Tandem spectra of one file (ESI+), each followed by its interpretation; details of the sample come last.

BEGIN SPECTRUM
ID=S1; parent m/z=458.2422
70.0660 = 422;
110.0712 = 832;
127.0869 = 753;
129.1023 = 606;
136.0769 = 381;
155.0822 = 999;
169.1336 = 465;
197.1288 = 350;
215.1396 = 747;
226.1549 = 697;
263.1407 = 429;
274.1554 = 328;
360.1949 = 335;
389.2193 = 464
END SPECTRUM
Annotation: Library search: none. Formula: undetermined. Small ions: 169.1336 C9H17N2O+, 129.1023 C6H13N2O+, 127.0869 C6H11N2O+, 110.0712 C5H8N3+. Commonly read as 110.0712 (histidine immonium), though other structures fit. tR 221 s.

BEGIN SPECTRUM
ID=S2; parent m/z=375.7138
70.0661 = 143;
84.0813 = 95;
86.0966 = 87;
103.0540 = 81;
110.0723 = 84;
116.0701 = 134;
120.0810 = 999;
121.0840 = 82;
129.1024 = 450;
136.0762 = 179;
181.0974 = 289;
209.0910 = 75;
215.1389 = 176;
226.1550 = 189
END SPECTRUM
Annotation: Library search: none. Formula: undetermined. Small ions: 129.1024 C6H13N2O+, 116.0701 C5H10NO2+, 103.0540 C8H7+, 86.0966 C5H12N+, 84.0813 C5H10N+. tR 221 s.

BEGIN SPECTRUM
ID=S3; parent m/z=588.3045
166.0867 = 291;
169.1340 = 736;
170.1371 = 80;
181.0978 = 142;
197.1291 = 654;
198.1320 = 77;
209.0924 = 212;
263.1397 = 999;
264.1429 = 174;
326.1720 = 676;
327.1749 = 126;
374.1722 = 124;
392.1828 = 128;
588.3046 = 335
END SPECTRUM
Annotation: Composition C29H42N5O8+; not identified further. Likely class: Polypeptides. Estimated probability 1.00. tR 224 s.
Assigned peaks: m/z 166.0867 C9H12NO2+; m/z 169.1340 C9H17N2O+; m/z 181.0978 C9H13N2O2+; m/z 197.1291 C10H17N2O2+; m/z 209.0924 C10H13N2O3+; m/z 326.1720 C17H26O6+•; m/z 374.1722 C21H26O6+•; m/z 588.3046 C29H42N5O8+ (precursor)

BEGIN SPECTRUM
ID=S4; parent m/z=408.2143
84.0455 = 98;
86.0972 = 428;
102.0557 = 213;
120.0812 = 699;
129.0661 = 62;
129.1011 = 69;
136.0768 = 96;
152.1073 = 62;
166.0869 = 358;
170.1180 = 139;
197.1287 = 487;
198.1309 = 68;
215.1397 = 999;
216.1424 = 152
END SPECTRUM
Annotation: [M+H]+ of C20H29N3O6; a weak lead is Glu-Ile-Phe, CCC(C)C(NC(=O)C(N)CCC(=O)O)C(=O)NC(Cc1ccccc1)C(=O)O or something close to it. Estimated probability 0.53. tR 227 s.
Assigned peaks: m/z 86.0972 C5H12N+; m/z 102.0557 C4H8NO2+; m/z 129.0661 C5H9N2O2+; m/z 129.1011 C6H13N2O+; m/z 152.1073 C9H14NO+; m/z 166.0869 C9H12NO2+; m/z 170.1180 C9H16NO2+; m/z 197.1287 C10H17N2O2+; m/z 215.1397 C10H19N2O3+
Possible structures for C20H29N3O6 [M+H]+ (probability): Glu-Leu-Phe, CC(C)CC(NC(=O)C(N)CCC(=O)O)C(=O)NC(Cc1ccccc1)C(=O)O: 0.30; Glu-Ile-Phe, CCC(C)C(NC(=O)C(N)CCC(=O)O)C(=O)NC(Cc1ccccc1)C(=O)O: 0.28; not listed: 0.42

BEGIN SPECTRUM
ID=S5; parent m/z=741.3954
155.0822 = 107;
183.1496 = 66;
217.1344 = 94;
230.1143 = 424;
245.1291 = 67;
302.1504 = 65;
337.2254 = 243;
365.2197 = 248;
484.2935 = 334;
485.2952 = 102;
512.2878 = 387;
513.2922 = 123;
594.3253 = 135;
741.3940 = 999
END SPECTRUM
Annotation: [M+H]+ of C36H52N8O9; a weak lead is CCC(C)C(NC(=O)C1CCCN1C(=O)CNC(=O)C1CCCN1C(=O)C(N)Cc1ccccc1)C(=O)N1CCCC1C(=O)NC(CC(N)=O)C(=O)O or something close to it. Estimated probability 0.54. tR 230 s.
Assigned peaks: m/z 155.0822 C7H11N2O2+; m/z 183.1496 C10H19N2O+; m/z 230.1143 C10H12N7+; m/z 245.1291 C14H17N2O2+; m/z 302.1504 C16H20N3O3+; m/z 365.2197 C19H25N8+; m/z 741.3940 C36H53N8O9+ (precursor)
Possible structures for C36H52N8O9 [M+H]+ (probability): CCC(C)C(NC(=O)C1CCCN1C(=O)CNC(=O)C1CCCN1C(=O)C(N)Cc1ccccc1)C(=O)N1CCCC1C(=O)NC(CC(N)=O)C(=O)O: 0.54; CC(C)CC(NC(=O)C1CCCN1C(=O)CNC(=O)C1CCCN1C(=O)C(N)Cc1ccccc1)C(=O)N1CCCC1C(=O)NC(CC(N)=O)C(=O)O (in silico): 0.03; not listed: 0.43

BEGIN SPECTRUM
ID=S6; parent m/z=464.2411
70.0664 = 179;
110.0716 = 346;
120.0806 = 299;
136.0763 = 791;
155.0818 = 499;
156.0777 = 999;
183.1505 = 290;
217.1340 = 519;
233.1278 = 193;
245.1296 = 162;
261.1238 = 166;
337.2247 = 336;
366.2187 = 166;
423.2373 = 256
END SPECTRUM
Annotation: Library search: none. Formula: undetermined. Small ions: 155.0818 C7H11N2O2+. tR 234 s.

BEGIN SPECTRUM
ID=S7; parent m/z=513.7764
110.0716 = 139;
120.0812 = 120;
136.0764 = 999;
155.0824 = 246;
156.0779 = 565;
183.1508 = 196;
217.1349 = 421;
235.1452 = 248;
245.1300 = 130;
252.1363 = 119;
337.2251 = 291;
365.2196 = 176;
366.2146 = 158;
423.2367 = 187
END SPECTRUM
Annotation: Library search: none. Formula: undetermined. tR 242 s.

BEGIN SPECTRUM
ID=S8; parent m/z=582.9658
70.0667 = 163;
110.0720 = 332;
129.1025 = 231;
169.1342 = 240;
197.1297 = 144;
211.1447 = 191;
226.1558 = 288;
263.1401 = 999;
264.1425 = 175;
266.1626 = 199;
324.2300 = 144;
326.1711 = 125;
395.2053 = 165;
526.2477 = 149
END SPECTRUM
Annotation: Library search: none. Formula: undetermined. Small ions: 129.1025 C6H13N2O+. tR 242 s.

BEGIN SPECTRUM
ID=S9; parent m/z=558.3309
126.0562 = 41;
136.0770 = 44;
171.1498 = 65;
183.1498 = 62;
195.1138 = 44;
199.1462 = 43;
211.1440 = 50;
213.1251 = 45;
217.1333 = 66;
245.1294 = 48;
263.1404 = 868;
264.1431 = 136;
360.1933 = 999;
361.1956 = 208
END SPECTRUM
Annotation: [M+H]+ of C29H43N5O6; a weak lead is CC(C)C(N)C(=O)NC(C(=O)N1CCCC1C(=O)N1CCCC1C(=O)NC(Cc1ccccc1)C(=O)O)C(C)C or something close to it. Estimated probability 0.66. tR 243 s.
Assigned peaks: m/z 171.1498 C9H19N2O+; m/z 183.1498 C10H19N2O+; m/z 211.1440 C11H19N2O2+; m/z 217.1333 C13H17N2O+; m/z 263.1404 C17H17N3+•; m/z 360.1933 C21H28O5+•
Possible structures for C29H43N5O6 [M+H]+ (probability): CC(C)C(N)C(=O)NC(C(=O)N1CCCC1C(=O)N1CCCC1C(=O)NC(Cc1ccccc1)C(=O)O)C(C)C: 0.66; not listed: 0.34

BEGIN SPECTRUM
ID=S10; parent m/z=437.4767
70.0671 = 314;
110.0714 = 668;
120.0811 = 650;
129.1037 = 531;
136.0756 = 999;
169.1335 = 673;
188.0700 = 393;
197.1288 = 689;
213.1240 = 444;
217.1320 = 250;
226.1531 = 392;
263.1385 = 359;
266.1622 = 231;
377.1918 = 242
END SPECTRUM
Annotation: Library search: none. Formula: undetermined. Small ions: 169.1335 C9H17N2O+, 136.0756 C8H10NO+, 110.0714 C5H8N3+. Commonly read as 136.0756 (tyrosine immonium), 110.0714 (histidine immonium), though other structures fit. tR 245 s.

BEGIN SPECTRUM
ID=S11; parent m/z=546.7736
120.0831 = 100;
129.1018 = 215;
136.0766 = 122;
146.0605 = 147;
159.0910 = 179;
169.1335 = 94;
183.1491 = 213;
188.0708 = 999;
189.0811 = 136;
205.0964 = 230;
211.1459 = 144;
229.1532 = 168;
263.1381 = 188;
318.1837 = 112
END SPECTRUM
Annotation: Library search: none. Formula: undetermined. Small ions: 169.1335 C9H17N2O+, 159.0910 C10H11N2+, 129.1018 C6H13N2O+. Commonly read as 159.0910 (tryptophan immonium), though other structures fit. tR 247 s.

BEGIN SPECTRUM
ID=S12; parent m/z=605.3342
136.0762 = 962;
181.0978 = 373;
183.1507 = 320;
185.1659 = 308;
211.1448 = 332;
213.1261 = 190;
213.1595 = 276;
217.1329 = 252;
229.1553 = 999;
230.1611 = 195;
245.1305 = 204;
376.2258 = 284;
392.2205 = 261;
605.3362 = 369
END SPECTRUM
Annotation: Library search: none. Formula: undetermined. tR 250 s.

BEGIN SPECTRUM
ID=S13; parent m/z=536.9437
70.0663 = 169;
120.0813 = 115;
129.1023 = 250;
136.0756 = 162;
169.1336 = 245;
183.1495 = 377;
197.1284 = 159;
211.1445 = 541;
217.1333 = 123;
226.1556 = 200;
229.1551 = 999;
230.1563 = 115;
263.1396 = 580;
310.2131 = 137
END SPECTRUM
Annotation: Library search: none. Formula: undetermined. Small ions: 169.1336 C9H17N2O+, 136.0756 C8H10NO+, 129.1023 C6H13N2O+. Commonly read as 136.0756 (tyrosine immonium), though other structures fit. tR 251 s.

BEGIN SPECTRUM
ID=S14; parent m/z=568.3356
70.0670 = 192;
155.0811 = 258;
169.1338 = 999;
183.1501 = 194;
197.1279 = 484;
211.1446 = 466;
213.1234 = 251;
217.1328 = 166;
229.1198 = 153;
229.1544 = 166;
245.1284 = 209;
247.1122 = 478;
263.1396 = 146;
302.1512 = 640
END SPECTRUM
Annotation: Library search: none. Formula: undetermined. Small ions: 169.1338 C9H17N2O+, 155.0811 C7H11N2O2+. tR 252 s.

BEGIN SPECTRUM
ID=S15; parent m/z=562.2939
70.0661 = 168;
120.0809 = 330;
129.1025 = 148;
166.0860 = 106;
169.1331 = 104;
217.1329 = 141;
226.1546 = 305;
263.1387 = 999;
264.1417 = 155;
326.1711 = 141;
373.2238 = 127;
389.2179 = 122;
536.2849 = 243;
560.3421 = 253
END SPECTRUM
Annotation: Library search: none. Ranked ion formulas (unconfirmed): C29H44N3O6S+ 0.28. Small ions: 169.1331 C9H17N2O+, 129.1025 C6H13N2O+. tR 253 s.

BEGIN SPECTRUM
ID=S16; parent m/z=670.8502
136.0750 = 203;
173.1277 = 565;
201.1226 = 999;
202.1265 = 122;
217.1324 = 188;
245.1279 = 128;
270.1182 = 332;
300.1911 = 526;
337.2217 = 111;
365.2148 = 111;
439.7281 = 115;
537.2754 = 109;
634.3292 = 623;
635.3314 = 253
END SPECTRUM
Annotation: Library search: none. Formula: undetermined. tR 255 s.

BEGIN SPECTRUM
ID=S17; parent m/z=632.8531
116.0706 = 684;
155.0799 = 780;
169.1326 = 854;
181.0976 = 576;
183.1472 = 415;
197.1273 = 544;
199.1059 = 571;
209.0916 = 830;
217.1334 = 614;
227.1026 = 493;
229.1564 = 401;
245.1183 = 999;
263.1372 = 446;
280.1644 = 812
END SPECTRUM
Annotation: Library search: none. Formula: undetermined. Small ions: 116.0706 C5H10NO2+. tR 255 s.

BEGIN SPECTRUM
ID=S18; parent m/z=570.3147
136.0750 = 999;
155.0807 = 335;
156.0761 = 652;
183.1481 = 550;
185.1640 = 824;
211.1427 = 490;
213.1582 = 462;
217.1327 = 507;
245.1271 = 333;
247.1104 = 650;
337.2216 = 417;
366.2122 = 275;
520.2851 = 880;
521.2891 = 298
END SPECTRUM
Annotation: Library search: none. Formula: undetermined. Small ions: 156.0761 C6H10N3O2+. tR 256 s.

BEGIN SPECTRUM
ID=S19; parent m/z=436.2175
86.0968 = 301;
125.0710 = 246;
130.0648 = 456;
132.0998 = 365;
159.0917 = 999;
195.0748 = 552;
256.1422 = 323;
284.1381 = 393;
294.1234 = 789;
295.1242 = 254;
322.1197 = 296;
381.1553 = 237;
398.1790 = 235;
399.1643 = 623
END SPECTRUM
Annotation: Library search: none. Formula: undetermined. Small ions: 159.0917 C10H11N2+, 130.0648 C9H8N+, 125.0710 C6H9N2O+, 86.0968 C5H12N+. Commonly read as 159.0917 (tryptophan immonium), 130.0648 (indole methylene), 86.0968 (leucine or isoleucine immonium), though other structures fit. tR 256 s.

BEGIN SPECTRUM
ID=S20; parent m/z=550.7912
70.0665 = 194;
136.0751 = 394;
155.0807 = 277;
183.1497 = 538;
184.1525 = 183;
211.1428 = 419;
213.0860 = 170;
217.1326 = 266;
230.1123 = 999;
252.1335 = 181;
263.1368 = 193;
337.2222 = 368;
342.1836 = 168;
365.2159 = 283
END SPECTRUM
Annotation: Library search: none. Formula: undetermined. tR 260 s.

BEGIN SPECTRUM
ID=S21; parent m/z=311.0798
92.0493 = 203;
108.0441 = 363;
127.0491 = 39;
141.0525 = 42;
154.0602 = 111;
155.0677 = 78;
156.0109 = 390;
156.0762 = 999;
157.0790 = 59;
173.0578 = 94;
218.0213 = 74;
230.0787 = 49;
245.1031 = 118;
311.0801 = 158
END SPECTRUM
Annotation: Likely Sulfadimethoxine, COc1cc(NS(=O)(=O)c2ccc(N)cc2)nc(OC)n1 (C12H14N4O4S, [M+H]+). Estimated probability 0.79. tR 263 s.
Assigned peaks: m/z 92.0493 C6H6N+ from *c1ccc(N)cc1; m/z 108.0441 C6H6NO+; m/z 154.0602 C6H8N3O2+ from *Nc1cc(OC)nc(OC)n1; m/z 156.0109 C6H6NO2S+ from *S(=O)(=O)c1ccc(N)cc1; m/z 156.0762 C6H10N3O2+ from *Nc1cc(OC)nc(OC)n1; m/z 245.1031 C12H13N4O2+ loss of H2O2S; m/z 311.0801 C12H15N4O4S+ (precursor)
Possible structures for C12H14N4O4S [M+H]+ (probability): Sulfadimethoxine, COc1cc(NS(=O)(=O)c2ccc(N)cc2)nc(OC)n1: 0.79; sulphamoprine, COc1cc(OC)nc(NS(=O)(=O)c2ccc(N)cc2)n1: 0.09; Sulfadoxine, COc1ncnc(NS(=O)(=O)c2ccc(N)cc2)c1OC: 0.05; not listed: 0.07

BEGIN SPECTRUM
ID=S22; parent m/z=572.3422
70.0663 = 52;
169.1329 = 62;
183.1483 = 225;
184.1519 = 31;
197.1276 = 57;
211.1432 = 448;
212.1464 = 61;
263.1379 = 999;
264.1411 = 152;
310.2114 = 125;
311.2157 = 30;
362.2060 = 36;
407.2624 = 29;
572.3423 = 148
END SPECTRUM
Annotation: Ion C30H46N5O6+, likely [M+H]+ of C30H45N5O6; structure open. A better scan would help confirm this. Estimated probability 0.76. tR 263 s.
Assigned peaks: m/z 169.1329 C9H17N2O+; m/z 183.1483 C10H19N2O+; m/z 197.1276 C10H17N2O2+; m/z 211.1432 C11H19N2O2+; m/z 263.1379 C14H19N2O3+; m/z 310.2114 C16H28N3O3+; m/z 572.3423 C30H46N5O6+ (precursor)
Possible structures for C30H45N5O6 [M+H]+ (probability): CC(C)CC(NC(=O)C(Cc1ccccc1)NC(=O)C1CCCN1C(=O)C1CCCN1C(=O)C(N)C(C)C)C(=O)O: 0.13; CCC(C)C(NC(=O)C(Cc1ccccc1)NC(=O)C1CCCN1C(=O)C1CCCN1C(=O)C(N)C(C)C)C(=O)O (in silico): 0.03; not listed: 0.84

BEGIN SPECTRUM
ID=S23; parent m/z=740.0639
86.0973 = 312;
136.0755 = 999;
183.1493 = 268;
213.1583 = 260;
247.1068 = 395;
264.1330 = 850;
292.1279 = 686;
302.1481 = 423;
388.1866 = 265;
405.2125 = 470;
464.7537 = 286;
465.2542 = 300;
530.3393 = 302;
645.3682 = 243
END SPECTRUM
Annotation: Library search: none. Formula: undetermined. Small ions: 136.0755 C8H10NO+. Commonly read as 136.0755 (tyrosine immonium), though other structures fit. tR 264 s.

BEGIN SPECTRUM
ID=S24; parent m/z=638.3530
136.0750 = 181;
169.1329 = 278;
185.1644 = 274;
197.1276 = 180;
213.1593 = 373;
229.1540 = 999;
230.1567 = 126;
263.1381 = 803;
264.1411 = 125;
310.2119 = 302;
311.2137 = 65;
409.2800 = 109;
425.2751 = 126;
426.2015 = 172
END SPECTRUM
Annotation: Best ion formula, uncertain: C34H48N5O7+. Estimated probability 0.56. tR 265 s.
Assigned peaks: m/z 136.0750 C8H10NO+; m/z 169.1329 C9H17N2O+; m/z 185.1644 C10H21N2O+; m/z 197.1276 C10H17N2O2+; m/z 213.1593 C11H21N2O2+; m/z 229.1540 C11H21N2O3+; m/z 263.1381 C14H19N2O3+; m/z 310.2119 C16H28N3O3+; m/z 409.2800 C21H37N4O4+; m/z 425.2751 C21H37N4O5+; m/z 426.2015 C23H28N3O5+

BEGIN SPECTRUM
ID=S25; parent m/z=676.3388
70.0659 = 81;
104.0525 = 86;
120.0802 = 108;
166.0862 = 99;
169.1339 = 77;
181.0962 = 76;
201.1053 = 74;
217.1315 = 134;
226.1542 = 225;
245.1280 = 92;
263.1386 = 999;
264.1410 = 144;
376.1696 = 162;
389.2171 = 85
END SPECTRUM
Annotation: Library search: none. Formula: undetermined. Small ions: 169.1339 C9H17N2O+. tR 266 s.

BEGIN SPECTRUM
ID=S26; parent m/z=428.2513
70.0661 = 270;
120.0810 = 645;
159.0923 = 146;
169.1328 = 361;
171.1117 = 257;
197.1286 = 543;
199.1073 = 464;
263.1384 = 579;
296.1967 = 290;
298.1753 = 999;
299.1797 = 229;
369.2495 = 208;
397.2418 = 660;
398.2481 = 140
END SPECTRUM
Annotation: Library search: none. Formula: undetermined. tR 267 s.

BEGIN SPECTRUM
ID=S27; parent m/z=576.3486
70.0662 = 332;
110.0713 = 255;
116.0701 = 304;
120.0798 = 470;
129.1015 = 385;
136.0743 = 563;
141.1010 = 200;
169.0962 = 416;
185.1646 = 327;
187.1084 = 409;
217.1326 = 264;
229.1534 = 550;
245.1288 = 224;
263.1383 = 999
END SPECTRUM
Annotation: Best ion formula, uncertain: C28H46N7O6+. This spectrum alone may not be enough to confirm it. Estimated probability 0.52. tR 267 s.
Assigned peaks: m/z 110.0713 C5H8N3+; m/z 116.0701 C5H10NO2+; m/z 129.1015 C6H13N2O+; m/z 136.0743 C6H8N4+•; m/z 169.0962 C8H13N2O2+; m/z 185.1646 C10H21N2O+; m/z 187.1084 C8H15N2O3+; m/z 217.1326 C13H17N2O+; m/z 245.1288 C14H17N2O2+; m/z 263.1383 C14H19N2O3+

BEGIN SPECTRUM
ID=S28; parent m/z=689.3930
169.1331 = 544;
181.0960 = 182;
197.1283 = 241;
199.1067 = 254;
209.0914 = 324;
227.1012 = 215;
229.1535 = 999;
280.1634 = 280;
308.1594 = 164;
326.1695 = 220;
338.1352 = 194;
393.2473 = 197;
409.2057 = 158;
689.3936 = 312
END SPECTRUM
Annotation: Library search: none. Formula: undetermined. Small ions: 169.1331 C9H17N2O+. tR 271 s.

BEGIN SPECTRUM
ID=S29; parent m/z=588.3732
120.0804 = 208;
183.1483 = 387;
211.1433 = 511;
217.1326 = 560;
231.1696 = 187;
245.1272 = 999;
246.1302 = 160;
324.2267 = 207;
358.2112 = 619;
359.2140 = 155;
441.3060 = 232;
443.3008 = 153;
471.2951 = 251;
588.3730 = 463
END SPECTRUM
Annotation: [M+H]+ of C31H49N5O6; a weak lead is CCC(C)C(NC(=O)C1CCCN1C(=O)C(N)Cc1ccccc1)C(=O)NC(CC(C)C)C(=O)NC(C(=O)O)C(C)C or something close to it. Estimated probability 0.52. tR 273 s.
Assigned peaks: m/z 183.1483 C10H19N2O+; m/z 211.1433 C11H19N2O2+; m/z 217.1326 C13H17N2O+; m/z 231.1696 C11H23N2O3+; m/z 245.1272 C14H17N2O2+; m/z 324.2267 C17H30N3O3+; m/z 358.2112 C20H28N3O3+; m/z 441.3060 C22H41N4O5+; m/z 443.3008 C25H39N4O3+; m/z 471.2951 C26H39N4O4+; m/z 588.3730 C31H50N5O6+ (precursor)
Possible structures for C31H49N5O6 [M+H]+ (probability): CCC(C)C(NC(=O)C(NC(=O)C1CCCN1C(=O)C(N)Cc1ccccc1)C(C)CC)C(=O)NC(C(=O)O)C(C)C: 0.15; CCC(C)C(NC(=O)C1CCCN1C(=O)C(N)Cc1ccccc1)C(=O)NC(CC(C)C)C(=O)NC(C(=O)O)C(C)C: 0.04; not listed: 0.81

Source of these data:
Source given for the study: food metagenome
Acquired on: maXis
Method: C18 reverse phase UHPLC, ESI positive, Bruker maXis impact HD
Extract: ethanol-water (19:1)
Material: Cheese_cow_semi_hard_or_soft
Setting: solid material, frozen
Data set: GFOP - Food - Beverage - Data set 1
Keywords: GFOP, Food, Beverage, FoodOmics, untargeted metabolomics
